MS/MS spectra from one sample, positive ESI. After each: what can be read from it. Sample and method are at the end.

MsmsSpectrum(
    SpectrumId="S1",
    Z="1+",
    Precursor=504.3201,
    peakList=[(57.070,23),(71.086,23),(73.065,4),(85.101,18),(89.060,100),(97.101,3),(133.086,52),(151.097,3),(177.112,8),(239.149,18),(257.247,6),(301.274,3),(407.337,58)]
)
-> Likely C12-alkyl-5-ethoxy-sulfate, CCCCCCCCCCCCOCCOCCOCCOCCOCCOS(=O)(=O)O or a close isomer (C22H46O9S, [M+NH4]+). Class: Organic sulfuric acids and derivatives. RT = 313 s.
Possible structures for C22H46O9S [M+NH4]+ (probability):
C12-alkyl-5-ethoxy-sulfate, CCCCCCCCCCCCOCCOCCOCCOCCOCCOS(=O)(=O)O 73%
something else 27%
Peak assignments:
407.337 C22H47O6+ loss of H3NO3S
257.247 C16H33O2+
239.149 C10H23O6+
177.112 C8H17O4+
133.086 C6H13O3+
89.060 C4H9O2+
85.101 C6H13+
73.065 C4H9O+
71.086 C5H11+
57.070 C4H9+

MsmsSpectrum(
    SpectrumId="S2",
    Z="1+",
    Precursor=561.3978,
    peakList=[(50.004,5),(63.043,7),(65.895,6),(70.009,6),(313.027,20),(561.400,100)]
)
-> Composition C28H58NaO9+; not identified further. Another ion of the same compound would help confirm this. RT = 321 s

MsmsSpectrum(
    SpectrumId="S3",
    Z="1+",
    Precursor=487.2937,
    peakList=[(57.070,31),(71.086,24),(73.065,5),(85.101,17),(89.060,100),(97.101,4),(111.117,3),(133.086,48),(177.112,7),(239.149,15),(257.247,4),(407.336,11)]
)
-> [M+H]+ of C22H46O9S; a weak lead is C12-alkyl-5-ethoxy-sulfate, CCCCCCCCCCCCOCCOCCOCCOCCOCCOS(=O)(=O)O or something close to it. Class: Organic sulfuric acids and derivatives. RT = 313 s.
Possible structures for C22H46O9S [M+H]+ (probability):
C12-alkyl-5-ethoxy-sulfate, CCCCCCCCCCCCOCCOCCOCCOCCOCCOS(=O)(=O)O 69%
something else 31%
Peak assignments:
407.336 C22H47O6+ loss of SO3
239.149 C10H23O6+
177.112 C8H17O4+
133.086 C6H13O3+
97.101 C7H13+
89.060 C4H9O2+
85.101 C6H13+
73.065 C4H9O+
71.086 C5H11+
57.070 C4H9+

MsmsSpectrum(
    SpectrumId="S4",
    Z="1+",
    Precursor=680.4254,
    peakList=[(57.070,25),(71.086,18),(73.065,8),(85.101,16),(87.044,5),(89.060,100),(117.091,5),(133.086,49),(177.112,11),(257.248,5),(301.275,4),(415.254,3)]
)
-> [M+NH4]+ of C30H62O13S; a weak lead is CCCCCCCCCCCCOCCOCCOCCOCCOCCOCCOCCOCCOCCOS(=O)(=O)O or something close to it. Class: Organic sulfuric acids and derivatives. RT = 321 s.
Possible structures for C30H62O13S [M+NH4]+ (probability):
CCCCCCCCCCCCOCCOCCOCCOCCOCCOCCOCCOCCOCCOS(=O)(=O)O 56%
something else 44%
Peak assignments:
257.248 C16H33O2+
177.112 C8H17O4+
133.086 C6H13O3+
117.091 C6H13O2+
89.060 C4H9O2+
87.044 C4H7O2+
85.101 C6H13+
73.065 C4H9O+
71.086 C5H11+
57.070 C4H9+

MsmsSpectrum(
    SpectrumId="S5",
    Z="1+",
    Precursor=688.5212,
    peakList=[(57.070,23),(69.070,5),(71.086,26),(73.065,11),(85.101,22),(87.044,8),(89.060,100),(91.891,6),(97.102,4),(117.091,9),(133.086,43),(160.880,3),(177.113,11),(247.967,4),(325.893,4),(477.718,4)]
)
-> [M+NH4]+ of C34H70O12; a weak lead is CCCCCCCCCCCCOCCOCCOCCOCCOCCOCCOCCOCCOCCOCCOCCO or something close to it. Class: Organooxygen compounds. RT = 323 s.
Possible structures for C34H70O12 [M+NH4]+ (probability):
CCCCCCCCCCCCOCCOCCOCCOCCOCCOCCOCCOCCOCCOCCOCCO 57%
something else 43%
Peak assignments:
177.113 C8H17O4+
133.086 C6H13O3+
117.091 C6H13O2+
89.060 C4H9O2+
87.044 C4H7O2+
85.101 C6H13+
73.065 C4H9O+
71.086 C5H11+
69.070 C5H9+
57.070 C4H9+

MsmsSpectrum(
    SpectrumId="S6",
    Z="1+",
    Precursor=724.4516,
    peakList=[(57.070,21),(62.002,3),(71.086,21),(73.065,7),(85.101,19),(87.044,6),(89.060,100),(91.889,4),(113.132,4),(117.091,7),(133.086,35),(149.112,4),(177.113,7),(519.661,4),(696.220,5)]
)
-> [M+NH4]+ of C32H66O14S; a weak lead is CCCCCCCCCCCCOCCOCCOCCOCCOCCOCCOCCOCCOCCOCCOS(=O)(=O)O or something close to it. Class: Organic sulfuric acids and derivatives. RT = 323 s.
Possible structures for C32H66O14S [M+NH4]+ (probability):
CCCCCCCCCCCCOCCOCCOCCOCCOCCOCCOCCOCCOCCOCCOS(=O)(=O)O 61%
something else 39%
Peak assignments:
177.113 C8H17O4+
133.086 C6H13O3+
117.091 C6H13O2+
113.132 C8H17+
89.060 C4H9O2+
87.044 C4H7O2+
85.101 C6H13+
73.065 C4H9O+
71.086 C5H11+
57.070 C4H9+

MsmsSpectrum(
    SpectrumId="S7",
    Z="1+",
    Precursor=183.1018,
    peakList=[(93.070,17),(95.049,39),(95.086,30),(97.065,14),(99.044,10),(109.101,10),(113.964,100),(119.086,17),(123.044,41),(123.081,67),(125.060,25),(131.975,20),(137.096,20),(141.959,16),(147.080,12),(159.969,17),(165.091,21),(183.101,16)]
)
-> C10H15O3+; most likely C10H14O3 as [M+H]+. No structure assigned. RT = 326 s.
Peak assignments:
183.101 C10H15O3+ (precursor)
165.091 C10H13O2+ loss of H2O
147.080 C10H11O+ loss of 2 H2O
137.096 C9H13O+ loss of CH2O2
125.060 C7H9O2+ loss of C3H6O
123.081 C8H11O+ loss of C2H4O2
123.044 C7H7O2+ loss of C3H8O
119.086 C9H11+ loss of CH2O2 + H2O
109.101 C8H13+ loss of C2H2O3
99.044 C5H7O2+ loss of C5H8O
97.065 C6H9O+ loss of C4H6O2
95.086 C7H11+ loss of C3H4O3
95.049 C6H7O+ loss of C4H8O2
93.070 C7H9+ loss of C3H6O3

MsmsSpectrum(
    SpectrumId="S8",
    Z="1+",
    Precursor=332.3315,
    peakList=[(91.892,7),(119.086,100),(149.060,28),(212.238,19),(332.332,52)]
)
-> Likely dodecyl-[(4-ethylphenyl)methyl]-dimethylazanium, CCCCCCCCCCCC[N+](C)(C)Cc1ccc(CC)cc1 or a close isomer (C23H42N, [M]+). Class: Benzene and substituted derivatives. RT = 346 s.
Possible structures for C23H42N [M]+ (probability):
dodecyl-[(4-ethylphenyl)methyl]-dimethylazanium, CCCCCCCCCCCC[N+](C)(C)Cc1ccc(CC)cc1 75%
something else 25%
Peak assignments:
332.332 C23H42N+ (precursor)
212.238 C14H30N+ loss of C9H12
119.086 C9H11+

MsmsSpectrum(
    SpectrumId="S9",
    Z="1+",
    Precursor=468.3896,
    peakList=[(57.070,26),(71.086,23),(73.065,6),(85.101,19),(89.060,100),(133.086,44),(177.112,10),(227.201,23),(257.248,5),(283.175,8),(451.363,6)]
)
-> [M+NH4]+ of C24H50O7; a weak lead is Hexaethylene glycol monododecyl ether, CCCCCCCCCCCCOCCOCCOCCOCCOCCOCCO or something close to it. Class: Organooxygen compounds. RT = 315 s.
Possible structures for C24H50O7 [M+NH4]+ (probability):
Hexaethylene glycol monododecyl ether, CCCCCCCCCCCCOCCOCCOCCOCCOCCOCCO 57%
something else 43%
Peak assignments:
451.363 C24H51O7+ loss of NH3
283.175 C12H27O7+ loss of C12H27N
257.248 C16H33O2+
227.201 C14H27O2+
85.101 C6H13+
73.065 C4H9O+
71.086 C5H11+
57.070 C4H9+

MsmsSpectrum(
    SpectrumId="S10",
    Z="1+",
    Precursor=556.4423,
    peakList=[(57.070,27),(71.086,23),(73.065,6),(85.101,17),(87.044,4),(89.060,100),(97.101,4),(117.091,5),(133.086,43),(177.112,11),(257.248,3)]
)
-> Likely Octaethylene glycol monododecyl ether, CCCCCCCCCCCCOCCOCCOCCOCCOCCOCCOCCOCCO or a close isomer (C28H58O9, [M+NH4]+). Class: Organooxygen compounds. RT = 351 s.
Possible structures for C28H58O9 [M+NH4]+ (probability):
Octaethylene glycol monododecyl ether, CCCCCCCCCCCCOCCOCCOCCOCCOCCOCCOCCOCCO 74%
something else 26%
Peak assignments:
177.112 C8H17O4+
133.086 C6H13O3+
117.091 C6H13O2+
89.060 C4H9O2+
87.044 C4H7O2+
85.101 C6H13+
73.065 C4H9O+
71.086 C5H11+
57.070 C4H9+

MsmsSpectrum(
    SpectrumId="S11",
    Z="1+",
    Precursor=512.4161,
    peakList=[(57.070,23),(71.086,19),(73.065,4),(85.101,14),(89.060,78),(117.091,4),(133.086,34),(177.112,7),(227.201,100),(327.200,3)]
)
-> [M+NH4]+ of C26H54O8; a weak lead is Dodecylheptaglycol, CCCCCCCCCCCCOCCOCCOCCOCCOCCOCCOCCO or something close to it. Class: Organooxygen compounds. RT = 317 s.
Possible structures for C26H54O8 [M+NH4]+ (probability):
Dodecylheptaglycol, CCCCCCCCCCCCOCCOCCOCCOCCOCCOCCOCCO 50%
something else 50%
Peak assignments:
227.201 C14H27O2+
177.112 C8H17O4+
133.086 C6H13O3+
89.060 C4H9O2+
85.101 C6H13+
71.086 C5H11+
57.070 C4H9+

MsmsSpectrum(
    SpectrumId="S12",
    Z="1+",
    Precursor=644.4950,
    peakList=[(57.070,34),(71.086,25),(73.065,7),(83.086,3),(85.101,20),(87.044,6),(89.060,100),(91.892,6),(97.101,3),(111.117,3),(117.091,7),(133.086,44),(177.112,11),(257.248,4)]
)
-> [M+NH4]+ of C32H66O11; a weak lead is CCCCCCCCCCCCOCCOCCOCCOCCOCCOCCOCCOCCOCCOCCO or something close to it. Class: Organooxygen compounds. RT = 348 s.
Possible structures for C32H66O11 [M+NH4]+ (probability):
CCCCCCCCCCCCOCCOCCOCCOCCOCCOCCOCCOCCOCCOCCO 53%
something else 47%
Peak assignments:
177.112 C8H17O4+
133.086 C6H13O3+
117.091 C6H13O2+
89.060 C4H9O2+
87.044 C4H7O2+
85.101 C6H13+
73.065 C4H9O+
71.086 C5H11+
57.070 C4H9+

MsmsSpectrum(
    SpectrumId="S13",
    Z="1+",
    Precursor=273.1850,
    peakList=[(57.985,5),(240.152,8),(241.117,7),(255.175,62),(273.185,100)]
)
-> C18H25O2+; most likely C18H24O2 as [M+H]+. No structure assigned. RT = 339 s.
Possible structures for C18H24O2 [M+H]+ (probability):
Galaxolidone, CC1COC(=O)c2cc3c(cc21)C(C)(C)C(C)C3(C)C 49%
something else 51%
Peak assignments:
273.185 C18H25O2+ (precursor)
255.175 C18H23O+ loss of H2O
240.152 C17H20O+•

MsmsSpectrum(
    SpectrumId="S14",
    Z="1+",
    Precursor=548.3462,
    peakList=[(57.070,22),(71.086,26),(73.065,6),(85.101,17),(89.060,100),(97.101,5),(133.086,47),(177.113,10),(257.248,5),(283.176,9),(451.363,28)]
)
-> [M+NH4]+ of C24H50O10S; a weak lead is CCCCCCCCCCCCOCCOCCOCCOCCOCCOCCOS(=O)(=O)O or something close to it. Class: Organic sulfuric acids and derivatives. RT = 315 s.
Possible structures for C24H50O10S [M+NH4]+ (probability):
CCCCCCCCCCCCOCCOCCOCCOCCOCCOCCOS(=O)(=O)O 59%
something else 41%
Peak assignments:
451.363 C24H51O7+ loss of H3NO3S
283.176 C12H27O7+
257.248 C16H33O2+
177.113 C8H17O4+
133.086 C6H13O3+
97.101 C7H13+
89.060 C4H9O2+
85.101 C6H13+
73.065 C4H9O+
71.086 C5H11+
57.070 C4H9+

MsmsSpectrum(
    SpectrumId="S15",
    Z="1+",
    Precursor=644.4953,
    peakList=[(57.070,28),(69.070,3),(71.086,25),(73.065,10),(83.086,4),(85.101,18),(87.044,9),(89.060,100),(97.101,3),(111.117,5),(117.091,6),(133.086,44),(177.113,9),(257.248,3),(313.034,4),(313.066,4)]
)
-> [M+NH4]+ of C32H66O11; a weak lead is CCCCCCCCCCCCOCCOCCOCCOCCOCCOCCOCCOCCOCCOCCO or something close to it. Class: Organooxygen compounds. RT = 322 s.
Possible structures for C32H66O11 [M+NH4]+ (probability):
CCCCCCCCCCCCOCCOCCOCCOCCOCCOCCOCCOCCOCCOCCO 54%
something else 46%
Peak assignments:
177.113 C8H17O4+
133.086 C6H13O3+
117.091 C6H13O2+
111.117 C8H15+
89.060 C4H9O2+
87.044 C4H7O2+
85.101 C6H13+
83.086 C6H11+
73.065 C4H9O+
71.086 C5H11+
57.070 C4H9+

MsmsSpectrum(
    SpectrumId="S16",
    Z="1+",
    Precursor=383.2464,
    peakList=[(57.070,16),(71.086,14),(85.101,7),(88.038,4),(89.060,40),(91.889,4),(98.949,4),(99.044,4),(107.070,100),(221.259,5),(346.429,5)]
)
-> [M+H]+ of C18H38O6S; a weak lead is 2-(2-tetradecoxyethoxy)ethyl hydrogen sulfate, CCCCCCCCCCCCCCOCCOCCOS(=O)(=O)O or something close to it. Class: Organic sulfuric acids and derivatives. RT = 345 s.
Possible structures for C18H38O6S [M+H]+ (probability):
2-(2-tetradecoxyethoxy)ethyl hydrogen sulfate, CCCCCCCCCCCCCCOCCOCCOS(=O)(=O)O 65%
something else 35%
Peak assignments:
107.070 C4H11O3+
99.044 C5H7O2+
89.060 C4H9O2+
85.101 C6H13+
71.086 C5H11+
57.070 C4H9+

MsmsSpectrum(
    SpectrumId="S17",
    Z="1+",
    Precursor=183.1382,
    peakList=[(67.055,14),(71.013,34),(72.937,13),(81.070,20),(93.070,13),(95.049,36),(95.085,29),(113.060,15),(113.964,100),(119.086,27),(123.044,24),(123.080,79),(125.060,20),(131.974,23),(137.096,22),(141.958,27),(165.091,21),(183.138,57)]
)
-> C11H19O2+; most likely C11H18O2 as [M+H]+. No structure assigned. RT = 345 s.
Peak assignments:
183.138 C11H19O2+ (precursor)
137.096 C9H13O+ loss of C2H6O
125.060 C7H9O2+ loss of C4H10
123.080 C8H11O+ loss of C3H8O
119.086 C9H11+ loss of C2H8O2
113.060 C6H9O2+ loss of C5H10
95.085 C7H11+ loss of C4H8O2
95.049 C6H7O+ loss of C5H12O
93.070 C7H9+ loss of C4H10O2
81.070 C6H9+ loss of C5H10O2
71.013 C3H3O2+ loss of C8H16
67.055 C5H7+ loss of C6H12O2

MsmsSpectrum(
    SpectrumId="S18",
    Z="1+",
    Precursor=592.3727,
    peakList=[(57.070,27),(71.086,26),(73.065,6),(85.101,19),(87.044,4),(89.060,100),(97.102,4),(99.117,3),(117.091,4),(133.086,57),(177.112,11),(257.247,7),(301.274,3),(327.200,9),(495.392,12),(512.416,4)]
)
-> [M+NH4]+ of C26H54O11S; a weak lead is CCCCCCCCCCCCOCCOCCOCCOCCOCCOCCOCCOS(=O)(=O)O or something close to it. Class: Organic sulfuric acids and derivatives. RT = 317 s.
Possible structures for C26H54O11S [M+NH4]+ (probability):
CCCCCCCCCCCCOCCOCCOCCOCCOCCOCCOCCOS(=O)(=O)O 63%
something else 37%
Peak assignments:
257.247 C16H33O2+
177.112 C8H17O4+
133.086 C6H13O3+
117.091 C6H13O2+
89.060 C4H9O2+
85.101 C6H13+
73.065 C4H9O+
71.086 C5H11+
57.070 C4H9+

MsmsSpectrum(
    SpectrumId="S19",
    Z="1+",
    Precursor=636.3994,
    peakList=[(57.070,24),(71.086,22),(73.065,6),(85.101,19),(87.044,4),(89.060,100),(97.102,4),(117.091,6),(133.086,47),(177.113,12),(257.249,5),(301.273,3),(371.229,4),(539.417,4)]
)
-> C28H62NO12S+; most likely C28H58O12S as [M+NH4]+. No structure assigned. Class: Organic sulfuric acids and derivatives. RT = 320 s.
Possible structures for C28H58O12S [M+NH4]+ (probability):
CCCCCCCCCCCCOCCOCCOCCOCCOCCOCCOCCOCCOS(=O)(=O)O 50%
something else 50%
Peak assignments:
177.113 C8H17O4+
133.086 C6H13O3+
117.091 C6H13O2+
97.102 C7H13+
89.060 C4H9O2+
87.044 C4H7O2+
85.101 C6H13+
73.065 C4H9O+
71.086 C5H11+
57.070 C4H9+

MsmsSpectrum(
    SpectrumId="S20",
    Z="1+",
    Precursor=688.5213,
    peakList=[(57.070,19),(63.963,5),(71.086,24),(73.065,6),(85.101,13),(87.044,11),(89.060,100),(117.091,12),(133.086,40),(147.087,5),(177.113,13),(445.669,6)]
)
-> [M+NH4]+ of C34H70O12; a weak lead is CCCCCCCCCCCCOCCOCCOCCOCCOCCOCCOCCOCCOCCOCCOCCO or something close to it. Class: Organooxygen compounds. RT = 347 s.
Possible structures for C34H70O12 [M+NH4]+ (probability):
CCCCCCCCCCCCOCCOCCOCCOCCOCCOCCOCCOCCOCCOCCOCCO 57%
something else 43%
Peak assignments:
177.113 C8H17O4+
133.086 C6H13O3+
117.091 C6H13O2+
89.060 C4H9O2+
87.044 C4H7O2+
85.101 C6H13+
73.065 C4H9O+
71.086 C5H11+
57.070 C4H9+

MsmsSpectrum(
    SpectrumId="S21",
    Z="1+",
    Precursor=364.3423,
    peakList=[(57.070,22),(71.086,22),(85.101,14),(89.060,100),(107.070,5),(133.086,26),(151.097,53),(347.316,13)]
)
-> [M+NH4]+ of C20H42O4; a weak lead is 2-[2-(2-tetradecoxyethoxy)ethoxy]ethanol, CCCCCCCCCCCCCCOCCOCCOCCO or something close to it. Class: Organooxygen compounds. RT = 350 s.
Possible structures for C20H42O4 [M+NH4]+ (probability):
2-[2-(2-tetradecoxyethoxy)ethoxy]ethanol, CCCCCCCCCCCCCCOCCOCCOCCO 40%
something else 60%
Peak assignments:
347.316 C20H43O4+ loss of NH3
151.097 C6H15O4+
107.070 C4H11O3+
85.101 C6H13+
71.086 C5H11+
57.070 C4H9+

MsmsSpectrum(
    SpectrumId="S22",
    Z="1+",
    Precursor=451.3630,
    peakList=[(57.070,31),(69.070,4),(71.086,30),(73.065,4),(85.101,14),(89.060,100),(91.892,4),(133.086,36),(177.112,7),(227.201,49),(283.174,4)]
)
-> [M+H]+ of C24H50O7; a weak lead is Hexaethylene glycol monododecyl ether, CCCCCCCCCCCCOCCOCCOCCOCCOCCOCCO or something close to it. Class: Organooxygen compounds. RT = 317 s.
Possible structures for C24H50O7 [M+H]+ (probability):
Hexaethylene glycol monododecyl ether, CCCCCCCCCCCCOCCOCCOCCOCCOCCOCCO 54%
something else 46%
Peak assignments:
227.201 C14H27O2+
85.101 C6H13+
71.086 C5H11+
57.070 C4H9+

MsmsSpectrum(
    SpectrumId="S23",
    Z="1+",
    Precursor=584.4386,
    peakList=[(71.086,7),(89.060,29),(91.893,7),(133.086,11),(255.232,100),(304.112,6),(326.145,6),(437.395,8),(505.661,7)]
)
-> Ion formula probably C29H62NO10+. RT = 349 s.
Peak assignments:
255.232 C16H31O2+
133.086 C6H13O3+
89.060 C4H9O2+
71.086 C5H11+

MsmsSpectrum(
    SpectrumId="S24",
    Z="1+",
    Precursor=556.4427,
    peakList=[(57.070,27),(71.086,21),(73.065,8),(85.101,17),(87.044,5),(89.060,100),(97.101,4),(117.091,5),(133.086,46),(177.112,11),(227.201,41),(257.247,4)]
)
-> Likely Octaethylene glycol monododecyl ether, CCCCCCCCCCCCOCCOCCOCCOCCOCCOCCOCCOCCO or a close isomer (C28H58O9, [M+NH4]+). Class: Organooxygen compounds. RT = 320 s.
Possible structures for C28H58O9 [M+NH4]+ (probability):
Octaethylene glycol monododecyl ether, CCCCCCCCCCCCOCCOCCOCCOCCOCCOCCOCCOCCO 73%
something else 27%
Peak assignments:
227.201 C14H27O2+
177.112 C8H17O4+
133.086 C6H13O3+
117.091 C6H13O2+
89.060 C4H9O2+
87.044 C4H7O2+
85.101 C6H13+
73.065 C4H9O+
71.086 C5H11+
57.070 C4H9+

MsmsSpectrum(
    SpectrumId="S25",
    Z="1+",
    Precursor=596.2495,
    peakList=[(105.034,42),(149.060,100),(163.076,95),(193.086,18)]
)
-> C32H38NO10+; most likely C32H34O10 as [M+NH4]+. No structure assigned. RT = 349 s.
Peak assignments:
193.086 C11H13O3+
163.076 C10H11O2+
149.060 C9H9O2+
105.034 C7H5O+

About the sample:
Sample origin: Homo sapiens
MS platform: Q Exactive
Sample: material: skin swab
Title: Pharm vs Control Skin study
Repository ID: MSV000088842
